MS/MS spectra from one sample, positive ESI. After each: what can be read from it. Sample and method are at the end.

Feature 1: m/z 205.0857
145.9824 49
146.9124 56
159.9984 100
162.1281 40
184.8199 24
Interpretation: Tentative composition C12H13O3+. Retention 32.8 min.

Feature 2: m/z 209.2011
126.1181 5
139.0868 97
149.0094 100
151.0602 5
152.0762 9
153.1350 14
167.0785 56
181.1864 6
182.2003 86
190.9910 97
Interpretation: No confident formula. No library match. Retention 33.0 min.

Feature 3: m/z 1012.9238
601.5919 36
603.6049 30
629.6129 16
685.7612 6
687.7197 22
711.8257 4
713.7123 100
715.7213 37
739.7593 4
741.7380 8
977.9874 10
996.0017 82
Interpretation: Tentative composition C65H122NO6+. Retention 29.2 min.

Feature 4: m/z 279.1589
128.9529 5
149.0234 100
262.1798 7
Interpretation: Likely formula C16H22O4 ([M+H]+, ion C16H23O4+). (p = 0.98). Retention 32.3 min.
Structure candidates for C16H22O4 [M+H]+, most likely first: Dibutyl phthalate, CCCCOC(=O)c1ccccc1C(=O)OCCCC (30%) | Diisobutyl phthalate, CC(C)COC(=O)c1ccccc1C(=O)OCC(C)C (11%) | MEHP, CCCCC(CC)COC(=O)c1ccccc1C(=O)O (7%) | Octyl hydrogen phthalate, CCCCCCCCOC(=O)c1ccccc1C(=O)O (5%) | not listed (47%)

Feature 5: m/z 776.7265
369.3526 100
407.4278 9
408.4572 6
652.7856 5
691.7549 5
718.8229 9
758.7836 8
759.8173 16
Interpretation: Likely the lipid CE 26:3 (C53H90O2, [M+NH4]+). (p = 0.76). Retention 30.0 min.

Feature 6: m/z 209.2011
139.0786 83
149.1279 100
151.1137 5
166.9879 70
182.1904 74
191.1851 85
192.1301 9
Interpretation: Mass differences fit HCN to 182.1904. No confident formula. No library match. Retention 31.5 min.

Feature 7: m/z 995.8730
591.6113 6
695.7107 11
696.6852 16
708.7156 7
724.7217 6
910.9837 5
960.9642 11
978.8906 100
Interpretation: Tentative composition C63H115N2O6+. This ion alone may not settle the call. Much of the strong signal is not assigned to this ion. Retention 28.2 min.

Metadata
Organism: Homo sapiens
Instrument: LTQ Orbitrap Velos
Study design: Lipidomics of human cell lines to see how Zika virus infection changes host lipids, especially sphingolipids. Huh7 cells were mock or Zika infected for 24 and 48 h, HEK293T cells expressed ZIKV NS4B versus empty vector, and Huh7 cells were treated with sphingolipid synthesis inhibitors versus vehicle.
Method: positive ion mode lipidomics, LC-MS/MS
Treatment: mock infection
Time: 24 h post infection
Strain: Huh7 cell line
Material: cultured cells (lipid extract)
Study: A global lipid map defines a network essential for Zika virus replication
